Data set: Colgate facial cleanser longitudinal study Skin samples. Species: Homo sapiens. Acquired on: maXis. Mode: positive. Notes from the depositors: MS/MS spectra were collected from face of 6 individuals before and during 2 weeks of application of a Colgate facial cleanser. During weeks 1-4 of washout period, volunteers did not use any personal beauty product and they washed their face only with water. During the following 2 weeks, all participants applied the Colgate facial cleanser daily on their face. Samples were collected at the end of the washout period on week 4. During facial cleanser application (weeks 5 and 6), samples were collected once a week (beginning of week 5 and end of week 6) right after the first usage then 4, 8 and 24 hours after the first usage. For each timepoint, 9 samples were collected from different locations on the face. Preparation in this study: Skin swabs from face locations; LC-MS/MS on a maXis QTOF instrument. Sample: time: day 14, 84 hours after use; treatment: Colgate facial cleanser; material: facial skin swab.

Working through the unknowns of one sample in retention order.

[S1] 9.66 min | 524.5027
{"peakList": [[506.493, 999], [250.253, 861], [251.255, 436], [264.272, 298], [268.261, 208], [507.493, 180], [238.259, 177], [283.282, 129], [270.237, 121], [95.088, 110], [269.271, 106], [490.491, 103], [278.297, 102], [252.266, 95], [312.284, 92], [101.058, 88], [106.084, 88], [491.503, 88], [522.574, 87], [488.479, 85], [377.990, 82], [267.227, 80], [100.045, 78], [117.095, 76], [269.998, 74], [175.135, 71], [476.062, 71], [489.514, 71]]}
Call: C33H66NO3+; most likely C33H65NO3 as [M+H]+. No structure assigned. Estimated probability 0.95.
Assigned peaks: 101.058 C5H9O2+; 250.253 C17H32N+; 252.266 C17H34N+; 268.261 C17H34NO+; 488.479 C33H62NO+ loss of 2 H2O; 506.493 C33H64NO2+ loss of H2O

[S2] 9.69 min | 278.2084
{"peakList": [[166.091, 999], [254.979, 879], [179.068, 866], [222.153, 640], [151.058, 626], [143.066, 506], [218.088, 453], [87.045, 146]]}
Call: Tentative composition C17H28NO2+. This scan alone may not settle the call. Some main peaks are unassigned, so the spectrum may be mixed.

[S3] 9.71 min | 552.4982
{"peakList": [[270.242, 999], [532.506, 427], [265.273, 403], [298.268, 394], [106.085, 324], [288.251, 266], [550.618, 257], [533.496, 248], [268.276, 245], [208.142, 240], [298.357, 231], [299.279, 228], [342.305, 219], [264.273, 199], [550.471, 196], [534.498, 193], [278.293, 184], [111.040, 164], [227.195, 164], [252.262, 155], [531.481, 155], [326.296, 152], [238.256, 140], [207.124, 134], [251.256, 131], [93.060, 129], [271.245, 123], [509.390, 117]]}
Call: Tentative composition C34H66NO4+. Some main peaks are unassigned, so the spectrum may be mixed.

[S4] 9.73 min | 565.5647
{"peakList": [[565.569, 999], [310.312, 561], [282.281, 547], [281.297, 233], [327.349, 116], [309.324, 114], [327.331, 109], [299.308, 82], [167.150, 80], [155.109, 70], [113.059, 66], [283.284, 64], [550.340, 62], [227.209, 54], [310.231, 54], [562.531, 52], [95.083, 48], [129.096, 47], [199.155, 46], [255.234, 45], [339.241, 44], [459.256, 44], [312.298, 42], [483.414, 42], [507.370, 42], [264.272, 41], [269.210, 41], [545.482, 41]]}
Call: The ion is C36H73N2O2+. This scan alone may not settle the call.

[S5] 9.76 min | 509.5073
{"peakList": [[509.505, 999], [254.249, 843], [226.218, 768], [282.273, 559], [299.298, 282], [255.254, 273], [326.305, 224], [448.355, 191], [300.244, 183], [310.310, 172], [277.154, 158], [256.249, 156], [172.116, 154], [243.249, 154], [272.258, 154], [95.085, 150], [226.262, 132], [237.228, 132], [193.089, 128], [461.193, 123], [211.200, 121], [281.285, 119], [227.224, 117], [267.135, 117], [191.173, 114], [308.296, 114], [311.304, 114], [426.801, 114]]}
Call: Tentative composition C32H65N2O2+. This scan alone may not settle the call.

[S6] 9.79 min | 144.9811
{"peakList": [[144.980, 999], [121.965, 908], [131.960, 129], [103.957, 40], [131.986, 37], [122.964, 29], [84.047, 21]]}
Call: Reads as inorganic or metal-containing ion. Estimated probability 0.80.

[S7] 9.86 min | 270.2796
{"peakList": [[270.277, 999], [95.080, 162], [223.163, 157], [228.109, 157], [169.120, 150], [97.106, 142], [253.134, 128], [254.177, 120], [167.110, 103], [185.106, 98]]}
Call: Tentative composition C17H36NO+. This scan alone may not settle the call.

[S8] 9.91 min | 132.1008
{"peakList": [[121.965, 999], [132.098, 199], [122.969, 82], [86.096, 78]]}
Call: Tentative composition C6H14NO2+. This scan alone may not settle the call. Some main peaks are unassigned, so the spectrum may be mixed.

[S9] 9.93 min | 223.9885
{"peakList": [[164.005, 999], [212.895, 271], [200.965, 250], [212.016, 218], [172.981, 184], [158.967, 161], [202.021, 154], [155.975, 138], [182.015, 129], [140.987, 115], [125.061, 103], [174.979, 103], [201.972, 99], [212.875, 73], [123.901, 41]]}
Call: Reads as inorganic or metal-containing ion. This scan alone may not settle the call. Estimated probability 0.55.

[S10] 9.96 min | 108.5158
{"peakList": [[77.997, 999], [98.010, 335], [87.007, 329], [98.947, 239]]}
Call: Reads as inorganic or metal-containing ion. This scan alone may not settle the call. Estimated probability 0.75.

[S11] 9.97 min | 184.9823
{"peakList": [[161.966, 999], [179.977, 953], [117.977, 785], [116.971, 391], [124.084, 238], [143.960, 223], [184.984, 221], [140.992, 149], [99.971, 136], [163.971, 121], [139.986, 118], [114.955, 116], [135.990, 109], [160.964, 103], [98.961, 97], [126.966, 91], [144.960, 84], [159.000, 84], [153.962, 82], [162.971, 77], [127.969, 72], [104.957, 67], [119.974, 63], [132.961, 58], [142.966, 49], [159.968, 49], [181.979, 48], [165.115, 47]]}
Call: Reads as inorganic or metal-containing ion. Estimated probability 0.80.

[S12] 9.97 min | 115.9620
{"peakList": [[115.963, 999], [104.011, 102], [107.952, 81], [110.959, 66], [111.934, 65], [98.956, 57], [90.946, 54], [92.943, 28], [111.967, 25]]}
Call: Reads as inorganic or metal-containing ion. This scan alone may not settle the call. Estimated probability 0.67.

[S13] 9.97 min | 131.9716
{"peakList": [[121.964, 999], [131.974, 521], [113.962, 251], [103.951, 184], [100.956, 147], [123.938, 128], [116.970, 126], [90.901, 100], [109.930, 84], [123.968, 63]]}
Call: Reads as inorganic or metal-containing ion. Estimated probability 0.80.

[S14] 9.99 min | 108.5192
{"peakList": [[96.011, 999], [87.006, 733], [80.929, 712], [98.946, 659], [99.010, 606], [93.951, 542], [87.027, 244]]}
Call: Reads as inorganic or metal-containing ion. This scan alone may not settle the call. Estimated probability 0.62.

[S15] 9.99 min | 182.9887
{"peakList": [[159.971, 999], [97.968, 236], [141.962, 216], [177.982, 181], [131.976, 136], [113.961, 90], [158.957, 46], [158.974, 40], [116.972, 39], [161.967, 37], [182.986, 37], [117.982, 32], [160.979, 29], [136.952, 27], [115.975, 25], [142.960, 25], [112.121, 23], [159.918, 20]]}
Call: Reads as inorganic or metal-containing ion. Estimated probability 0.80.

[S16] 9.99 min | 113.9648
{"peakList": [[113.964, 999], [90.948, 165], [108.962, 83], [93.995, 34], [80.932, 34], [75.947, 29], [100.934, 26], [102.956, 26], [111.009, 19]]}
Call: Probably not a sample metabolite as such: iron adduct ion, FeC2H4NO+. This scan alone may not settle the call. Estimated probability 0.92.
